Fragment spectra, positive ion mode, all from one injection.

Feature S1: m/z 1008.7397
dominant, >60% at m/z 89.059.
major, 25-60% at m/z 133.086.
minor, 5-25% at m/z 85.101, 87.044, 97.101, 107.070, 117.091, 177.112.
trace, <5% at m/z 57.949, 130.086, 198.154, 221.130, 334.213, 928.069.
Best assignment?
[M+NH4]+ of C50H102O18; a weak lead is CCCCCCCCCCCCCCCCOCCOCCOCCOCCOCCOCCOCCOCCOCCOCCOCCOCCOCCOCCOCCOCCOCCO or something close to it. Estimated probability 0.54. tR 1282 s.
Possible structures for C50H102O18 [M+NH4]+ (probability): CCCCCCCCCCCCCCCCOCCOCCOCCOCCOCCOCCOCCOCCOCCOCCOCCOCCOCCOCCOCCOCCOCCO: 0.54; not listed: 0.46
Peaks: 177.112 = C8H17O4+; 133.086 = C6H13O3+; 117.091 = C6H13O2+; 107.070 = C4H11O3+; 97.101 = C7H13+; 89.059 = C4H9O2+; 87.044 = C4H7O2+; 85.101 = C6H13+

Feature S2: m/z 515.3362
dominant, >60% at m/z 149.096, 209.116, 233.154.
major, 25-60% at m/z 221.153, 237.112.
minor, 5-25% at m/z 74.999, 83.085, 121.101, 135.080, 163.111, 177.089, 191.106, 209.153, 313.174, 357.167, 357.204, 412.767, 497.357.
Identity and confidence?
Likely formula C31H46O6 ([M+H]+, ion C31H47O6+). Another ion of the same compound would help confirm this. Estimated probability 0.75. tR 1226 s.
Peaks: 357.204 = C22H29O4+; 237.112 = C13H17O4+; 233.154 = C15H21O2+; 221.153 = C14H21O2+; 209.153 = C13H21O2+; 209.116 = C12H17O3+; 191.106 = C12H15O2+; 163.111 = C11H15O+; 149.096 = C10H13O+; 135.080 = C9H11O+; 121.101 = C9H13+; 83.085 = C6H11+

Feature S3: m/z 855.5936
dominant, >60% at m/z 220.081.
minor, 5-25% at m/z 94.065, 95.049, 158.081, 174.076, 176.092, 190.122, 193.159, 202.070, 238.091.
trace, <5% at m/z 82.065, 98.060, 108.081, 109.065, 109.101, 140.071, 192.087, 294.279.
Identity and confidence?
Fragments with one fitting formula: 158.081 C7H12NO3+, 94.065 C6H8N+. tR 1278 s.

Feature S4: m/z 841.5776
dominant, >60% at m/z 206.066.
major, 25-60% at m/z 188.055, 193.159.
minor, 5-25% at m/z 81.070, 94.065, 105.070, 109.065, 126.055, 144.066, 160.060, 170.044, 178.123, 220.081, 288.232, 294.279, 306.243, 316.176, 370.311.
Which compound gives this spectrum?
Fragments with one fitting formula: 144.066 C6H10NO3+, 126.055 C6H8NO2+, 109.065 C7H9O+, 105.070 C8H9+, 94.065 C6H8N+, 81.070 C6H9+. tR 1235 s.

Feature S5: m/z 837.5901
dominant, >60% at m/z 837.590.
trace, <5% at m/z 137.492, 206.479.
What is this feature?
The ion is C42H86NaO14+. Another ion of the same compound would help confirm this. tR 1289 s.

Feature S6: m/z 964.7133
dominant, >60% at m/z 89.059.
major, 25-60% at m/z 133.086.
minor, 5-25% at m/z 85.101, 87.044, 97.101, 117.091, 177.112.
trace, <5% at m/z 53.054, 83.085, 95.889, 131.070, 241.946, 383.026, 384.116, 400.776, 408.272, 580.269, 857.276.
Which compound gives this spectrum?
[M+NH4]+ of C48H98O17; a weak lead is CCCCCCCCCCCCCCCCOCCOCCOCCOCCOCCOCCOCCOCCOCCOCCOCCOCCOCCOCCOCCOCCO or something close to it. Class: Organooxygen compounds. Estimated probability 0.60. tR 1284 s.
Possible structures for C48H98O17 [M+NH4]+ (probability): CCCCCCCCCCCCCCCCOCCOCCOCCOCCOCCOCCOCCOCCOCCOCCOCCOCCOCCOCCOCCOCCO: 0.60; not listed: 0.40
Peaks: 177.112 = C8H17O4+; 133.086 = C6H13O3+; 117.091 = C6H13O2+; 97.101 = C7H13+; 89.059 = C4H9O2+; 87.044 = C4H7O2+; 85.101 = C6H13+

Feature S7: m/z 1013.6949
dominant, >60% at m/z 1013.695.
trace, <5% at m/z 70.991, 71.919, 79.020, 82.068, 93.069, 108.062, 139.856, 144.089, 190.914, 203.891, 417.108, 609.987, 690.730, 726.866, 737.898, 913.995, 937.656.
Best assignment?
The ion is C50H102NaO18+. Another ion of the same compound would help confirm this. tR 1281 s.

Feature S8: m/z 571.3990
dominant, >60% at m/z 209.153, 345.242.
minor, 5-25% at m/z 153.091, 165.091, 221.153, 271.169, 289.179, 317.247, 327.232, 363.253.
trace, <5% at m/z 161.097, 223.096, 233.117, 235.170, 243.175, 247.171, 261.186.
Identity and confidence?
Best ion formula, uncertain: C35H55O6+. Estimated probability 0.60. tR 1288 s.
Peaks: 363.253 = C22H35O4+; 345.242 = C22H33O3+; 327.232 = C22H31O2+; 317.247 = C21H33O2+; 289.179 = C18H25O3+; 271.169 = C18H23O2+; 233.117 = C14H17O3+; 223.096 = C12H15O4+; 221.153 = C14H21O2+; 209.153 = C13H21O2+; 165.091 = C10H13O2+; 153.091 = C9H13O2+

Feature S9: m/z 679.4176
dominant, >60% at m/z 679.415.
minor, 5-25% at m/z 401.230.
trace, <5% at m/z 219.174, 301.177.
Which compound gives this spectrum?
Best ion formula, uncertain: C39H60NaO8+. Estimated probability 0.89. tR 1243 s.
Possible structures for C39H60O8 [M+Na]+ (probability): CC(C)(C)c1cc(CCC(=O)OCC(CO)(CO)COC(=O)CCc2cc(C(C)(C)C)c(O)c(C(C)(C)C)c2)cc(C(C)(C)C)c1O: 0.37; not listed: 0.63
Peaks: 679.415 = C39H60NaO8+ precursor; 301.177 = C17H26NaO3+; 219.174 = C15H23O+

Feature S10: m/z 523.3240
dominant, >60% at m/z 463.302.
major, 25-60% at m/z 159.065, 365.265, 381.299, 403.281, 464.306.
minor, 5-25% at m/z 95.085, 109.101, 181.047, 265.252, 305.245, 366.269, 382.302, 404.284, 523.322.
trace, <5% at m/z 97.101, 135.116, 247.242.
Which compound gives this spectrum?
Likely formula C27H48O8 ([M+Na]+, ion C27H48NaO8+). Estimated probability 0.96. tR 1284 s.
Possible structures for C27H48O8 [M+Na]+ (probability): 2,3-diacetyloxypropyl 12-acetyloxyoctadecanoate, CCCCCCC(CCCCCCCCCCC(=O)OCC(COC(C)=O)OC(C)=O)OC(C)=O: 0.30; 1,3-diacetyloxypropan-2-yl 12-acetyloxyoctadecanoate, CCCCCCC(CCCCCCCCCCC(=O)OC(COC(C)=O)COC(C)=O)OC(C)=O: 0.13; CCCCCCCC(CCCCCCCCCC(=O)OCC(COC(C)=O)OC(C)=O)OC(C)=O: 0.10; 2,3-diacetyloxypropyl 10-acetyloxyoctadecanoate, CCCCCCCCC(CCCCCCCCC(=O)OCC(COC(C)=O)OC(C)=O)OC(C)=O: 0.05; 2,3-diacetyloxypropyl 3-acetyloxyoctadecanoate, CCCCCCCCCCCCCCCC(CC(=O)OCC(COC(C)=O)OC(C)=O)OC(C)=O: 0.04; not listed: 0.38
Peaks: 523.322 = C27H48NaO8+ precursor; 463.302 = C25H44NaO6+; 403.281 = C23H40NaO4+; 381.299 = C23H41O4+; 365.265 = C20H38NaO4+; 305.245 = C18H34NaO2+; 265.252 = C18H33O+; 247.242 = C18H31+; 181.047 = C7H10NaO4+; 159.065 = C7H11O4+; 135.116 = C10H15+; 109.101 = C8H13+; 97.101 = C7H13+; 95.085 = C7H11+

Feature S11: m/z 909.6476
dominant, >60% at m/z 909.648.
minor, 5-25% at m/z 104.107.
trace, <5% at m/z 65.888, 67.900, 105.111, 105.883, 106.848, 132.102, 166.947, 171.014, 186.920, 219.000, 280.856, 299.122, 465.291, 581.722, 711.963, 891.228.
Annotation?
Fragments with one fitting formula: 132.102 C6H14NO2+, 104.107 C5H14NO+. tR 1282 s.

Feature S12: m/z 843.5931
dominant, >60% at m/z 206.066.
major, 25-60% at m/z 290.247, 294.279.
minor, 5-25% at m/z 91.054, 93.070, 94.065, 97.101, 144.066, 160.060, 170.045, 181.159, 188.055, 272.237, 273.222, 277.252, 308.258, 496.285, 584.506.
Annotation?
Fragments with one fitting formula: 144.066 C6H10NO3+, 97.101 C7H13+, 94.065 C6H8N+, 93.070 C7H9+, 91.054 C7H7+. tR 1219 s.

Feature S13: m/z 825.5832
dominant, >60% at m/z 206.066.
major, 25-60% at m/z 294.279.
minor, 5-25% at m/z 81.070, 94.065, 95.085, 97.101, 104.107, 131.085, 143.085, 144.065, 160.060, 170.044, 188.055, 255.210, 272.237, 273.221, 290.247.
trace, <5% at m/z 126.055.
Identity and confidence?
Fragments with one fitting formula: 144.065 C6H10NO3+, 143.085 C11H11+, 131.085 C10H11+, 104.107 C5H14NO+, 97.101 C7H13+, 95.085 C7H11+, 94.065 C6H8N+, 81.070 C6H9+. tR 1248 s.

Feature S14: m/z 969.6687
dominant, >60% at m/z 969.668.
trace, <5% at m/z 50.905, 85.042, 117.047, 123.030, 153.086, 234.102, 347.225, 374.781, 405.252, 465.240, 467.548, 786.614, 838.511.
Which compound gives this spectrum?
Best ion formula, uncertain: C48H98NaO17+. Another ion of the same compound would help confirm this. tR 1283 s.

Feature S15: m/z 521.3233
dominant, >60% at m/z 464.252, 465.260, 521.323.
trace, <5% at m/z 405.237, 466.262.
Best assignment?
Losses from the precursor: C4H8 to 465.260. Formula candidates: C28H45N2O7+ 0.17. tR 1242 s.

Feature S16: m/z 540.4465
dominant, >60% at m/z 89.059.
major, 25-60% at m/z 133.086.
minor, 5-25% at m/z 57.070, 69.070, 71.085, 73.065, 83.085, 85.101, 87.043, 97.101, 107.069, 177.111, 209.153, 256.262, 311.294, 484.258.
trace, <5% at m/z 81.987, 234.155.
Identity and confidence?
[M+NH4]+ of C28H58O8; a weak lead is CCCCCCCCCCCCCCOCCOCCOCCOCCOCCOCCOCCO or something close to it. Class: Organooxygen compounds. Estimated probability 0.50. tR 1249 s.
Possible structures for C28H58O8 [M+NH4]+ (probability): CCCCCCCCCCCCCCOCCOCCOCCOCCOCCOCCOCCO: 0.50; not listed: 0.50
Peaks: 256.262 = C16H34NO+; 209.153 = C13H21O2+; 107.069 = C4H11O3+; 97.101 = C7H13+; 87.043 = C4H7O2+; 85.101 = C6H13+; 83.085 = C6H11+; 73.065 = C4H9O+; 71.085 = C5H11+; 69.070 = C5H9+; 57.070 = C4H9+

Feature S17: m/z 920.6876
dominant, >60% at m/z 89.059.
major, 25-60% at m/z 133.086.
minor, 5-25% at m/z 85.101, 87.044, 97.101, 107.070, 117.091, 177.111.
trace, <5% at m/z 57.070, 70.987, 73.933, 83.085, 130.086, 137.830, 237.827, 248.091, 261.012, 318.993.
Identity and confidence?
[M+NH4]+ of C46H94O16; a weak lead is CCCCCCCCCCCCCCCCOCCOCCOCCOCCOCCOCCOCCOCCOCCOCCOCCOCCOCCOCCOCCO or something close to it. Class: Organooxygen compounds. Estimated probability 0.51. tR 1286 s.
Possible structures for C46H94O16 [M+NH4]+ (probability): CCCCCCCCCCCCCCCCOCCOCCOCCOCCOCCOCCOCCOCCOCCOCCOCCOCCOCCOCCOCCO: 0.37; not listed: 0.63
Peaks: 177.111 = C8H17O4+; 133.086 = C6H13O3+; 117.091 = C6H13O2+; 107.070 = C4H11O3+; 97.101 = C7H13+; 89.059 = C4H9O2+; 87.044 = C4H7O2+; 85.101 = C6H13+; 83.085 = C6H11+

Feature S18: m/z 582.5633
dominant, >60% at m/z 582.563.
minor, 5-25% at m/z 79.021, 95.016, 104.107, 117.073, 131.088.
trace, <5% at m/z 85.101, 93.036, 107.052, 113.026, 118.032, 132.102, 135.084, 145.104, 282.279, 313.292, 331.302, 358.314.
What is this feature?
Fragments with one fitting formula: 132.102 C6H14NO2+, 104.107 C5H14NO+, 85.101 C6H13+. tR 1274 s.

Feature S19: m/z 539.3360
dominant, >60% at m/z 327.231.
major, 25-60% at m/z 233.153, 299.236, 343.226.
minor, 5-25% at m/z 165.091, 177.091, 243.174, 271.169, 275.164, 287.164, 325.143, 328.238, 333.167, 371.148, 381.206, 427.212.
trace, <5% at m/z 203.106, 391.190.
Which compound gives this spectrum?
Best ion formula, uncertain: C33H47O6+. Estimated probability 0.65. tR 1228 s.
Peaks: 427.212 = C25H31O6+; 381.206 = C24H29O4+; 371.148 = C21H23O6+; 343.226 = C22H31O3+; 327.231 = C22H31O2+; 325.143 = C20H21O4+; 299.236 = C21H31O+; 287.164 = C18H23O3+; 275.164 = C17H23O3+; 271.169 = C18H23O2+; 243.174 = C17H23O+; 233.153 = C15H21O2+; 203.106 = C13H15O2+; 177.091 = C11H13O2+; 165.091 = C10H13O2+

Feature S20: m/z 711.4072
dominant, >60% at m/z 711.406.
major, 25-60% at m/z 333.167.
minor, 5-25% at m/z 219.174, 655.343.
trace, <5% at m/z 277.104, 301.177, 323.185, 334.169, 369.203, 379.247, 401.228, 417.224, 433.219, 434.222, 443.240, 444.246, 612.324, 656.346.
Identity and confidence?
Losses from the precursor: C4H8 to 655.343. Formula candidates: C36H59N2O12+ 0.09. tR 1217 s.

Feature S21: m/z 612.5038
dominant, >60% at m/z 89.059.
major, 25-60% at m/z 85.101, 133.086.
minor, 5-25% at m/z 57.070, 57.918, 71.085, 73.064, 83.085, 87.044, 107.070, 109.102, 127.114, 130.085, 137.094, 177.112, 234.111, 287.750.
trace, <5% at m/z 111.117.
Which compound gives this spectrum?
[M+NH4]+ of C32H66O9; a weak lead is CCCCCCCCCCCCCCCCOCCOCCOCCOCCOCCOCCOCCOCCO or something close to it. Class: Organooxygen compounds. Estimated probability 0.68. tR 1299 s.
Possible structures for C32H66O9 [M+NH4]+ (probability): CCCCCCCCCCCCCCCCOCCOCCOCCOCCOCCOCCOCCOCCO: 0.68; not listed: 0.32
Peaks: 111.117 = C8H15+; 109.102 = C8H13+; 107.070 = C4H11O3+; 87.044 = C4H7O2+; 85.101 = C6H13+; 83.085 = C6H11+; 73.064 = C4H9O+; 71.085 = C5H11+; 57.070 = C4H9+

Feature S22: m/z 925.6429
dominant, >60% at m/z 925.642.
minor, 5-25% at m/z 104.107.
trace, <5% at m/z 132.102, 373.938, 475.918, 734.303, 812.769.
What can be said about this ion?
The ion is C46H94NaO16+. Another ion of the same compound would help confirm this. tR 1285 s.

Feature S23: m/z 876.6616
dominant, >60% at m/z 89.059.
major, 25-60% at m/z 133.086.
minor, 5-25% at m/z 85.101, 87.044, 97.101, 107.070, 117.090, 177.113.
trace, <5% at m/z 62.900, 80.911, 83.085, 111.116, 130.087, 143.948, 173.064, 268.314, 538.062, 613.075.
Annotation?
[M+NH4]+ of C44H90O15; a weak lead is CCCCCCCCCCCCCCCCOCCOCCOCCOCCOCCOCCOCCOCCOCCOCCOCCOCCOCCOCCO or something close to it. Class: Organooxygen compounds. Estimated probability 0.52. tR 1287 s.
Possible structures for C44H90O15 [M+NH4]+ (probability): CCCCCCCCCCCCCCCCOCCOCCOCCOCCOCCOCCOCCOCCOCCOCCOCCOCCOCCOCCO: 0.43; not listed: 0.57
Peaks: 133.086 = C6H13O3+; 117.090 = C6H13O2+; 111.116 = C8H15+; 107.070 = C4H11O3+; 97.101 = C7H13+; 89.059 = C4H9O2+; 87.044 = C4H7O2+; 85.101 = C6H13+

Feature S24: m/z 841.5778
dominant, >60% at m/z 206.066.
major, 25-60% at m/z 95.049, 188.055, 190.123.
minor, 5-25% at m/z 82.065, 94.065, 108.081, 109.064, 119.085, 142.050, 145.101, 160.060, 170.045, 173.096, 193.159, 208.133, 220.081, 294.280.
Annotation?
Fragments with one fitting formula: 145.101 C11H13+, 142.050 C6H8NO3+, 119.085 C9H11+, 108.081 C7H10N+, 95.049 C6H7O+, 94.065 C6H8N+, 82.065 C5H8N+. tR 1276 s.

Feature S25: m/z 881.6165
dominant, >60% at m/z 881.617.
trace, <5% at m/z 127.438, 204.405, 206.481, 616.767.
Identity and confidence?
The ion is C44H90NaO15+. Another ion of the same compound would help confirm this. tR 1288 s.

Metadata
Source: Ostreopsis
MS platform: LTQ Orbitrap Elite
Preparation in this study: Culture supernatant extracted by solid phase extraction on PPL at pH 2 or pH 8, eluted with methanol; LC-MS/MS on LTQ Orbitrap Elite, HCD 25 fragmentation in some runs.
Run details: method: high m/z range; extract: PPL solid phase extraction at pH 8; material: culture supernatant
Dataset: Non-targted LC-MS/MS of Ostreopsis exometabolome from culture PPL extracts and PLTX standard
